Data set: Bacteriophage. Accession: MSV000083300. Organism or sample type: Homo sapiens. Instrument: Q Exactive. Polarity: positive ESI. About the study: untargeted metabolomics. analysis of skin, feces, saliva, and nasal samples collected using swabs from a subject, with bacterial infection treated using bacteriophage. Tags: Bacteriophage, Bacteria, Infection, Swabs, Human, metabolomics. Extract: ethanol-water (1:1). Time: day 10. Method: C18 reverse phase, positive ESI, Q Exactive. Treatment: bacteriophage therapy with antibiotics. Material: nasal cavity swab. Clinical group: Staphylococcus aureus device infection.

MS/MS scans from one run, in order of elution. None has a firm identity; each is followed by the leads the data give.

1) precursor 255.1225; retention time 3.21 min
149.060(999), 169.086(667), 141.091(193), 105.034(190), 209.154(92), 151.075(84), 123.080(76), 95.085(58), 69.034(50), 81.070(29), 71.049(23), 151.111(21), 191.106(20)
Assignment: C13H19O5+; most likely C13H18O5 as [M+H]+. No structure assigned. Estimated probability 0.85.
Peak formulas, by exact mass: 169.086 = C9H13O3+ (C4H6O2 lost) | 151.075 = C9H11O2+ (C4H8O3 lost) | 149.060 = C9H9O2+ (C4H10O3 lost) | 141.091 = C8H13O2+ (C5H6O3 lost) | 123.080 = C8H11O+ (C5H8O4 lost) | 105.034 = C7H5O+ (C6H14O4 lost) | 95.085 = C7H11+ (C6H8O5 lost) | 69.034 = C4H5O+ (C9H14O4 lost)

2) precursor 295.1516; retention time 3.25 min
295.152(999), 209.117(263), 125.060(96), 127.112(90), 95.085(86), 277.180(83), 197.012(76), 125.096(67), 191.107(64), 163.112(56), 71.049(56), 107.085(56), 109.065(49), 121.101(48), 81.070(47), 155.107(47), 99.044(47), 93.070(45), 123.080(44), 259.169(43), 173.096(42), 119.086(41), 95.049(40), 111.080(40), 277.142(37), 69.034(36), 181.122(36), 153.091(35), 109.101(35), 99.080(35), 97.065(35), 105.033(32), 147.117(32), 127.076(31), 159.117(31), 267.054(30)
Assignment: Tentative composition C14H24NaO5+. This spectrum alone may not be enough to confirm it. Estimated probability 0.59.
Peak formulas, by exact mass: 295.152 = C14H24NaO5+ (precursor) | 209.117 = C12H17O3+ (C2H7NaO2 lost) | 191.107 = C12H15O2+ (C2H9NaO3 lost) | 181.122 = C11H17O2+ (C3H7NaO3 lost) | 173.096 = C12H13O+ (C2H11NaO4 lost) | 163.112 = C11H15O+ (C3H9NaO4 lost) | 159.117 = C12H15+ (C2H9NaO5 lost) | 155.107 = C9H15O2+ (C5H9NaO3 lost) | 153.091 = C9H13O2+ (C5H11NaO3 lost) | 147.117 = C11H15+ (C3H9NaO5 lost) | 127.112 = C8H15O+ (C6H9NaO4 lost) | 127.076 = C7H11O2+ (C7H13NaO3 lost) | 125.096 = C8H13O+ (C6H11NaO4 lost) | 125.060 = C7H9O2+ (C7H15NaO3 lost) | 123.080 = C8H11O+ (C6H13NaO4 lost) | 121.101 = C9H13+ (C5H11NaO5 lost) | 119.086 = C9H11+ (C5H13NaO5 lost) | 111.080 = C7H11O+ (C7H13NaO4 lost) | 109.101 = C8H13+ (C6H11NaO5 lost) | 109.065 = C7H9O+ (C7H15NaO4 lost) | 107.085 = C8H11+ (C6H13NaO5 lost) | 105.033 = C7H5O+ (C7H19NaO4 lost) | 99.080 = C6H11O+ (C8H13NaO4 lost) | 99.044 = C5H7O2+ (C9H17NaO3 lost) | 97.065 = C6H9O+ (C8H15NaO4 lost) | 95.085 = C7H11+ | 95.049 = C6H7O+ | 93.070 = C7H9+ | 81.070 = C6H9+ | 71.049 = C4H7O+ | 69.034 = C4H5O+

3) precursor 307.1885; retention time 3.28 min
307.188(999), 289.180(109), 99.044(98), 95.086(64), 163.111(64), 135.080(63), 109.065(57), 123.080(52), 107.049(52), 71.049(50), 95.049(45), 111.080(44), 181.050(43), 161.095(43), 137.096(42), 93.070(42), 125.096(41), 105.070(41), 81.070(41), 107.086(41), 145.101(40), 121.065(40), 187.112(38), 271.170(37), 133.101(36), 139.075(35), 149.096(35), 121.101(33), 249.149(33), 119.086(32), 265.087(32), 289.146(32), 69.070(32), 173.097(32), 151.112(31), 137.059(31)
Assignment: By mass alone: 163.111 C11H15O+, 139.075 C8H11O2+, 137.096 C9H13O+, 135.080 C9H11O+, 133.101 C10H13+, 125.096 C8H13O+, 123.080 C8H11O+, 121.101 C9H13+, 111.080 C7H11O+, 109.065 C7H9O+, 107.086 C8H11+, 107.049 C7H7O+, 105.070 C8H9+, 99.044 C5H7O2+, 95.086 C7H11+, 95.049 C6H7O+, 93.070 C7H9+, 81.070 C6H9+, 71.049 C4H7O+, 69.070 C5H9+. Formula: undetermined. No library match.

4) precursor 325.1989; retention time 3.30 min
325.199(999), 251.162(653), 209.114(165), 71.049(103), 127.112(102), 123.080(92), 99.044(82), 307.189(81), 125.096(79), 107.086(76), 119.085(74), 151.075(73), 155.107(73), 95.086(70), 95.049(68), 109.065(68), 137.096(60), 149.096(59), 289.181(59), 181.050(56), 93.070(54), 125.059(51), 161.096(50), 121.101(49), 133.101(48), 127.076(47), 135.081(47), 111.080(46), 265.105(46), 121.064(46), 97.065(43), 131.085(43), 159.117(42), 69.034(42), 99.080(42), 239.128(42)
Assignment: Losses from the precursor: H2O to 307.189. By mass alone: 159.117 C12H15+, 155.107 C9H15O2+, 149.096 C10H13O+, 137.096 C9H13O+, 133.101 C10H13+, 131.085 C10H11+, 127.112 C8H15O+, 127.076 C7H11O2+, 125.096 C8H13O+, 125.059 C7H9O2+, 123.080 C8H11O+, 121.101 C9H13+, 121.064 C8H9O+, 119.085 C9H11+, 111.080 C7H11O+, 109.065 C7H9O+, 107.086 C8H11+, 99.080 C6H11O+, 99.044 C5H7O2+, 97.065 C6H9O+, 95.086 C7H11+, 95.049 C6H7O+, 93.070 C7H9+, 71.049 C4H7O+, 69.034 C4H5O+. Formula: undetermined. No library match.

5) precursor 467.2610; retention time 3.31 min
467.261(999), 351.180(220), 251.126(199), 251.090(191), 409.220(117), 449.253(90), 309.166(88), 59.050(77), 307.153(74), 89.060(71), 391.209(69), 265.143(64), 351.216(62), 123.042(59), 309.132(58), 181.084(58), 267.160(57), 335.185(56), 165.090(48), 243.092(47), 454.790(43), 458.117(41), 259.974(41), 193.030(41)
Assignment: C23H40NaO8+; most likely C23H40O8 as [M+Na]+. No structure assigned. Estimated probability 0.85.
Peak formulas, by exact mass: 467.261 = C23H40NaO8+ (precursor) | 409.220 = C20H34NaO7+ (C3H6O lost) | 391.209 = C20H32NaO6+ (C3H8O2 lost) | 351.216 = C20H31O5+ (C3H9NaO3 lost) | 267.160 = C15H23O4+ | 265.143 = C15H21O4+ | 251.126 = C12H20NaO4+ | 251.090 = C11H16NaO5+ | 181.084 = C8H14NaO3+ | 123.042 = C5H8NaO2+ | 89.060 = C4H9O2+ | 59.050 = C3H7O+

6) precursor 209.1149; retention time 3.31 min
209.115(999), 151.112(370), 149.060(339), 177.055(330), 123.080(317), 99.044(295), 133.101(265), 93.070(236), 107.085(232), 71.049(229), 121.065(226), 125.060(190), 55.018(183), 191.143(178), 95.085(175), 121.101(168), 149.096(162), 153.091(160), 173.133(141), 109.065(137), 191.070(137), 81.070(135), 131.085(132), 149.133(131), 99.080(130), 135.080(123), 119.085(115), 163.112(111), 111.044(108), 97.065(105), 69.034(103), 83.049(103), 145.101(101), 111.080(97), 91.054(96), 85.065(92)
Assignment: Tentative composition C10H18NaO3+. This spectrum alone may not be enough to confirm it. Estimated probability 0.74.
Peak formulas, by exact mass: 209.115 = C10H18NaO3+ (precursor) | 153.091 = C9H13O2+ (CH5NaO lost) | 151.112 = C10H15O+ (H3NaO2 lost) | 149.096 = C10H13O+ (H5NaO2 lost) | 135.080 = C9H11O+ (CH7NaO2 lost) | 133.101 = C10H13+ (H5NaO3 lost) | 131.085 = C10H11+ (H7NaO3 lost) | 125.060 = C7H9O2+ (C3H9NaO lost) | 123.080 = C8H11O+ (C2H7NaO2 lost) | 121.101 = C9H13+ (CH5NaO3 lost) | 121.065 = C8H9O+ (C2H9NaO2 lost) | 119.085 = C9H11+ (CH7NaO3 lost) | 111.080 = C7H11O+ (C3H7NaO2 lost) | 111.044 = C6H7O2+ (C4H11NaO lost) | 109.065 = C7H9O+ (C3H9NaO2 lost) | 107.085 = C8H11+ (C2H7NaO3 lost) | 99.080 = C6H11O+ (C4H7NaO2 lost) | 99.044 = C5H7O2+ (C5H11NaO lost) | 97.065 = C6H9O+ (C4H9NaO2 lost) | 95.085 = C7H11+ (C3H7NaO3 lost) | 93.070 = C7H9+ (C3H9NaO3 lost) | 91.054 = C7H7+ (C3H11NaO3 lost) | 85.065 = C5H9O+ (C5H9NaO2 lost) | 83.049 = C5H7O+ (C5H11NaO2 lost) | 81.070 = C6H9+ (C4H9NaO3 lost) | 71.049 = C4H7O+ (C6H11NaO2 lost) | 69.034 = C4H5O+ (C6H13NaO2 lost) | 55.018 = C3H3O+ (C7H15NaO2 lost)

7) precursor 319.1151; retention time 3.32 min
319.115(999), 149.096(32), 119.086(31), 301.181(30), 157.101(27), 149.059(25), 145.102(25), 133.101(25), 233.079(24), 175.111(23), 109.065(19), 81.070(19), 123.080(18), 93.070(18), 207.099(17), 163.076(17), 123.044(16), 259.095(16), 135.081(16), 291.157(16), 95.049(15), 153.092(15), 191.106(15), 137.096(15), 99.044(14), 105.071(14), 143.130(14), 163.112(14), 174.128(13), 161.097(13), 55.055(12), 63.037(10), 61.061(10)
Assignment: Tentative composition C15H20NaO6+. Estimated probability 0.83.
Peak formulas, by exact mass: 319.115 = C15H20NaO6+ (precursor) | 259.095 = C13H16NaO4+ (C2H4O2 lost) | 233.079 = C11H14NaO4+ (C4H6O2 lost) | 207.099 = C10H16NaO3+ (C5H4O3 lost) | 191.106 = C12H15O2+ (C3H5NaO4 lost) | 175.111 = C12H15O+ (C3H5NaO5 lost) | 163.112 = C11H15O+ (C4H5NaO5 lost) | 163.076 = C10H11O2+ (C5H9NaO4 lost) | 161.097 = C11H13O+ (C4H7NaO5 lost) | 157.101 = C12H13+ (C3H7NaO6 lost) | 153.092 = C9H13O2+ (C6H7NaO4 lost) | 149.096 = C10H13O+ (C5H7NaO5 lost) | 149.059 = C9H9O2+ (C6H11NaO4 lost) | 145.102 = C11H13+ (C4H7NaO6 lost) | 137.096 = C9H13O+ (C6H7NaO5 lost) | 135.081 = C9H11O+ (C6H9NaO5 lost) | 133.101 = C10H13+ (C5H7NaO6 lost) | 123.080 = C8H11O+ (C7H9NaO5 lost) | 123.044 = C7H7O2+ (C8H13NaO4 lost) | 119.086 = C9H11+ | 109.065 = C7H9O+ | 105.071 = C8H9+ | 99.044 = C5H7O2+ | 95.049 = C6H7O+ | 93.070 = C7H9+ | 81.070 = C6H9+ | 55.055 = C4H7+
Structure candidates for C15H20O6 [M+Na]+, most likely first: Deoxynivalenol, CC1=CC2OC3C(O)CC(C)(C34CO4)C2(CO)C(O)C1=O: 0.13 | CC1=CC2OC3C(O)C(O)C(C)(C34CO4)C2(C(=O)O)CC1: 0.06 | CC(C=CC1(O)C2(C)CC(O)CC1(C)C(=O)O2)=CC(=O)O: 0.03 | not listed: 0.78

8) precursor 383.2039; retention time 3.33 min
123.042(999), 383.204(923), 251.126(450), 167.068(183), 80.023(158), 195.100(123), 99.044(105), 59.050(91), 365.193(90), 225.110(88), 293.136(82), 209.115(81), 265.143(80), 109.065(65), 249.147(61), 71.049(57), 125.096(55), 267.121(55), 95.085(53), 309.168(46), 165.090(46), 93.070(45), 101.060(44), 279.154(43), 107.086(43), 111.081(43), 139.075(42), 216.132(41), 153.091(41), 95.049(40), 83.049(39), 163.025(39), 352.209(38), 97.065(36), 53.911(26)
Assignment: Tentative composition C18H32NaO7+. Estimated probability 0.56.
Peak formulas, by exact mass: 383.204 = C18H32NaO7+ (precursor) | 365.193 = C18H30NaO6+ (H2O lost) | 309.168 = C15H26NaO5+ (C3H6O2 lost) | 293.136 = C14H22NaO5+ (C4H10O2 lost) | 267.121 = C12H20NaO5+ (C6H12O2 lost) | 265.143 = C15H21O4+ (C3H11NaO3 lost) | 251.126 = C12H20NaO4+ (C6H12O3 lost) | 249.147 = C13H22NaO3+ (C5H10O4 lost) | 225.110 = C10H18NaO4+ (C8H14O3 lost) | 209.115 = C10H18NaO3+ (C8H14O4 lost) | 195.100 = C9H16NaO3+ (C9H16O4 lost) | 167.068 = C7H12NaO3+ | 153.091 = C9H13O2+ | 139.075 = C8H11O2+ | 125.096 = C8H13O+ | 123.042 = C5H8NaO2+ | 111.081 = C7H11O+ | 109.065 = C7H9O+ | 107.086 = C8H11+ | 101.060 = C5H9O2+ | 99.044 = C5H7O2+ | 95.085 = C7H11+ | 95.049 = C6H7O+ | 93.070 = C7H9+ | 71.049 = C4H7O+ | 59.050 = C3H7O+

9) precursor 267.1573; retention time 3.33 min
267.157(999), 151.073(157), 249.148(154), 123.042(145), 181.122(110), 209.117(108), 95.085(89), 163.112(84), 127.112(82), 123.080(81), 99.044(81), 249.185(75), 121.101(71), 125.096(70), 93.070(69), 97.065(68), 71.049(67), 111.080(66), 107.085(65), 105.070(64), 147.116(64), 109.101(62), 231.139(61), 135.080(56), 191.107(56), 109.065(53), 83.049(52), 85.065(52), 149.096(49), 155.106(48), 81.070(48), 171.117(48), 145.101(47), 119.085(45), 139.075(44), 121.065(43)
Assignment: Tentative composition C13H24NaO4+. This spectrum alone may not be enough to confirm it. Estimated probability 0.52.
Peak formulas, by exact mass: 267.157 = C13H24NaO4+ (precursor) | 181.122 = C11H17O2+ (C2H7NaO2 lost) | 171.117 = C13H15+ (H9NaO4 lost) | 163.112 = C11H15O+ (C2H9NaO3 lost) | 155.106 = C9H15O2+ (C4H9NaO2 lost) | 151.073 = C7H12NaO2+ (C6H12O2 lost) | 149.096 = C10H13O+ (C3H11NaO3 lost) | 147.116 = C11H15+ (C2H9NaO4 lost) | 145.101 = C11H13+ (C2H11NaO4 lost) | 139.075 = C8H11O2+ (C5H13NaO2 lost) | 135.080 = C9H11O+ (C4H13NaO3 lost) | 127.112 = C8H15O+ (C5H9NaO3 lost) | 125.096 = C8H13O+ (C5H11NaO3 lost) | 123.080 = C8H11O+ (C5H13NaO3 lost) | 123.042 = C5H8NaO2+ (C8H16O2 lost) | 121.101 = C9H13+ (C4H11NaO4 lost) | 121.065 = C8H9O+ (C5H15NaO3 lost) | 119.085 = C9H11+ (C4H13NaO4 lost) | 111.080 = C7H11O+ (C6H13NaO3 lost) | 109.101 = C8H13+ (C5H11NaO4 lost) | 109.065 = C7H9O+ (C6H15NaO3 lost) | 107.085 = C8H11+ (C5H13NaO4 lost) | 105.070 = C8H9+ (C5H15NaO4 lost) | 99.044 = C5H7O2+ (C8H17NaO2 lost) | 97.065 = C6H9O+ (C7H15NaO3 lost) | 95.085 = C7H11+ (C6H13NaO4 lost) | 93.070 = C7H9+ (C6H15NaO4 lost) | 85.065 = C5H9O+ (C8H15NaO3 lost) | 83.049 = C5H7O+ (C8H17NaO3 lost) | 81.070 = C6H9+ (C7H15NaO4 lost) | 71.049 = C4H7O+ (C9H17NaO3 lost)
Structure candidates for C13H24O4 [M+Na]+, most likely first: Brassylic acid, O=C(O)CCCCCCCCCCCC(=O)O: 0.16 | not listed: 0.84

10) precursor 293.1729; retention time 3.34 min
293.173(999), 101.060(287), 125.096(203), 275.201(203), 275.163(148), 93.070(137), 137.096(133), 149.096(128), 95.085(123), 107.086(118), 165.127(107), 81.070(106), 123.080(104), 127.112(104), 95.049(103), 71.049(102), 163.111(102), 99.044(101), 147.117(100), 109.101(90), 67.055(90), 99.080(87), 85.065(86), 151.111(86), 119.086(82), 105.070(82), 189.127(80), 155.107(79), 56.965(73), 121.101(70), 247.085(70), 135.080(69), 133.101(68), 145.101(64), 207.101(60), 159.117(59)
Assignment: Losses from the precursor: H2O to 275.163. By mass alone: 165.127 C11H17O+, 163.111 C11H15O+, 159.117 C12H15+, 155.107 C9H15O2+, 151.111 C10H15O+, 149.096 C10H13O+, 147.117 C11H15+, 145.101 C11H13+, 137.096 C9H13O+, 135.080 C9H11O+, 133.101 C10H13+, 127.112 C8H15O+, 125.096 C8H13O+, 123.080 C8H11O+, 121.101 C9H13+, 119.086 C9H11+, 109.101 C8H13+, 107.086 C8H11+, 101.060 C5H9O2+, 99.080 C6H11O+, 99.044 C5H7O2+, 95.085 C7H11+, 95.049 C6H7O+, 93.070 C7H9+, 85.065 C5H9O+, 81.070 C6H9+, 71.049 C4H7O+, 67.055 C5H7+. Formula: undetermined. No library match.

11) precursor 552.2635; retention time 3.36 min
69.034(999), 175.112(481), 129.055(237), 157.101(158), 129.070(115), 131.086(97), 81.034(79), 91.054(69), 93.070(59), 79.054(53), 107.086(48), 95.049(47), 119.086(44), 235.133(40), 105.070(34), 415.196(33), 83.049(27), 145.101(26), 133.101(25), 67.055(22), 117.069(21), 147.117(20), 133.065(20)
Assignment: By mass alone: 157.101 C12H13+, 131.086 C10H11+, 129.070 C10H9+, 129.055 C6H9O3+, 93.070 C7H9+, 91.054 C7H7+, 81.034 C5H5O+, 79.054 C6H7+, 69.034 C4H5O+. Formula candidates: C24H42NO13+ (score 0.38, explains 100%). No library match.

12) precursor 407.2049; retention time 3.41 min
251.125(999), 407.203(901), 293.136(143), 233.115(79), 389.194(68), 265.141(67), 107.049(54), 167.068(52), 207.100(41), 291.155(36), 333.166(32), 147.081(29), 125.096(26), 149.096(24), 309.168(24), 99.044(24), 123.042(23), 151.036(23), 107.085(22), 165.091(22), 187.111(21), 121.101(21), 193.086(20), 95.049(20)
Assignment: Tentative composition C20H32NaO7+. Estimated probability 0.71.
Peak formulas, by exact mass: 407.203 = C20H32NaO7+ (precursor) | 389.194 = C20H30NaO6+ (H2O lost) | 293.136 = C14H22NaO5+ (C6H10O2 lost) | 265.141 = C13H22NaO4+ (C7H10O3 lost) | 251.125 = C12H20NaO4+ (C8H12O3 lost) | 233.115 = C12H18NaO3+ (C8H14O4 lost) | 207.100 = C10H16NaO3+ | 167.068 = C7H12NaO3+ | 107.049 = C7H7O+

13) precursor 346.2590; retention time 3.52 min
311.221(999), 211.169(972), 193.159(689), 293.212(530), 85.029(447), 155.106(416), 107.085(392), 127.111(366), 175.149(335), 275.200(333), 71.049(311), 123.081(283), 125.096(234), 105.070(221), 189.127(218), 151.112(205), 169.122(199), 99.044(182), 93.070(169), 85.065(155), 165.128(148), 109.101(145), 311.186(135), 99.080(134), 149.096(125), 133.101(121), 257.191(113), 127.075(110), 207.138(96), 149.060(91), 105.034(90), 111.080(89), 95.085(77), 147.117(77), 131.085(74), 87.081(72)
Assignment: C18H36NO5+; most likely C18H32O5 as [M+NH4]+. No structure assigned. Estimated probability 0.90.
Peak formulas, by exact mass: 311.221 = C18H31O4+ (H2O + NH3 lost) | 293.212 = C18H29O3+ (2 H2O + NH3 lost) | 275.200 = C18H27O2+ (H9NO3 lost) | 211.169 = C13H23O2+ (C5H13NO3 lost) | 189.127 = C13H17O+ (C5H19NO4 lost) | 175.149 = C13H19+ (C5H17NO5 lost) | 169.122 = C10H17O2+ (C8H19NO3 lost) | 165.128 = C11H17O+ (C7H19NO4 lost) | 155.106 = C9H15O2+ (C9H21NO3 lost) | 151.112 = C10H15O+ (C8H21NO4 lost) | 149.096 = C10H13O+ (C8H23NO4 lost) | 149.060 = C9H9O2+ (C9H27NO3 lost) | 147.117 = C11H15+ (C7H21NO5 lost) | 133.101 = C10H13+ | 131.085 = C10H11+ | 127.111 = C8H15O+ | 127.075 = C7H11O2+ | 125.096 = C8H13O+ | 123.081 = C8H11O+ | 111.080 = C7H11O+ | 109.101 = C8H13+ | 107.085 = C8H11+ | 105.070 = C8H9+ | 105.034 = C7H5O+ | 99.080 = C6H11O+ | 99.044 = C5H7O2+ | 95.085 = C7H11+ | 93.070 = C7H9+ | 87.081 = C5H11O+ | 85.065 = C5H9O+ | 85.029 = C4H5O2+ | 71.049 = C4H7O+

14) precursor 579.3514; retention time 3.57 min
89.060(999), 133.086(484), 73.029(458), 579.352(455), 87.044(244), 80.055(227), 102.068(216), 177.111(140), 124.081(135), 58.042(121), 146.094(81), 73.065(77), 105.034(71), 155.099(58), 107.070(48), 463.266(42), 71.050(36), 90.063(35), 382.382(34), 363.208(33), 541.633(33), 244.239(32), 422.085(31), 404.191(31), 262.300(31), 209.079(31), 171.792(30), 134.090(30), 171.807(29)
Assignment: By mass alone: 133.086 C6H13O3+, 89.060 C4H9O2+, 87.044 C4H7O2+, 73.065 C4H9O+, 73.029 C3H5O2+. Possible markers: 133.086 (polyethylene glycol unit), 89.060 (polyethylene glycol unit). Formula: undetermined. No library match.

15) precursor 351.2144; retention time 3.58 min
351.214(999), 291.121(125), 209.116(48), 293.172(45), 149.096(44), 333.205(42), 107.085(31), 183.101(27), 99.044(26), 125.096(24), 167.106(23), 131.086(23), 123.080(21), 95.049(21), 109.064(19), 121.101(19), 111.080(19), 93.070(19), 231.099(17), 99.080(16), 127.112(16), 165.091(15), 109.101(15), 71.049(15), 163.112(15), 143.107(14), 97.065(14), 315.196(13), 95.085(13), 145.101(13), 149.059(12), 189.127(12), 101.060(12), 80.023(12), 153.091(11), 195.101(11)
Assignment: Tentative composition C18H32NaO5+. Another ion of the same compound would help confirm this. Estimated probability 0.61.
Peak formulas, by exact mass: 351.214 = C18H32NaO5+ (precursor) | 293.172 = C15H26NaO4+ (C3H6O lost) | 209.116 = C12H17O3+ (C6H15NaO2 lost) | 195.101 = C11H15O3+ (C7H17NaO2 lost) | 189.127 = C13H17O+ (C5H15NaO4 lost) | 183.101 = C10H15O3+ (C8H17NaO2 lost) | 167.106 = C10H15O2+ (C8H17NaO3 lost) | 165.091 = C10H13O2+ (C8H19NaO3 lost) | 163.112 = C11H15O+ (C7H17NaO4 lost) | 153.091 = C9H13O2+ (C9H19NaO3 lost) | 149.096 = C10H13O+ | 149.059 = C9H9O2+ | 145.101 = C11H13+ | 143.107 = C8H15O2+ | 131.086 = C10H11+ | 127.112 = C8H15O+ | 125.096 = C8H13O+ | 123.080 = C8H11O+ | 121.101 = C9H13+ | 111.080 = C7H11O+ | 109.101 = C8H13+ | 109.064 = C7H9O+ | 107.085 = C8H11+ | 101.060 = C5H9O2+ | 99.080 = C6H11O+ | 99.044 = C5H7O2+ | 97.065 = C6H9O+ | 95.085 = C7H11+ | 95.049 = C6H7O+ | 93.070 = C7H9+ | 71.049 = C4H7O+

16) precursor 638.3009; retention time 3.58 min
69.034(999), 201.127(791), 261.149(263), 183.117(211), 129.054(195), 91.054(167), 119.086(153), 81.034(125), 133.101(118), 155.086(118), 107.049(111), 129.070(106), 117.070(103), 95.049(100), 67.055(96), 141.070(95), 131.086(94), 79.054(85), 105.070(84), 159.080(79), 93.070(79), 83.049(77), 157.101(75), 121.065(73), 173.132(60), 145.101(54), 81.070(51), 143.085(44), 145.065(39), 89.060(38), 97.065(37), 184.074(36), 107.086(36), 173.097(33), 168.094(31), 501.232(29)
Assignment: Tentative composition C28H48NO15+. Estimated probability 0.56.
Peak formulas, by exact mass: 261.149 = C16H21O3+ | 201.127 = C14H17O+ | 183.117 = C14H15+ | 173.132 = C13H17+ | 159.080 = C11H11O+ | 157.101 = C12H13+ | 155.086 = C12H11+ | 145.101 = C11H13+ | 143.085 = C11H11+ | 141.070 = C11H9+ | 133.101 = C10H13+ | 131.086 = C10H11+ | 129.070 = C10H9+ | 129.054 = C6H9O3+ | 121.065 = C8H9O+ | 119.086 = C9H11+ | 117.070 = C9H9+ | 107.049 = C7H7O+ | 105.070 = C8H9+ | 95.049 = C6H7O+ | 93.070 = C7H9+ | 91.054 = C7H7+ | 83.049 = C5H7O+ | 81.070 = C6H9+ | 81.034 = C5H5O+ | 79.054 = C6H7+ | 69.034 = C4H5O+ | 67.055 = C5H7+
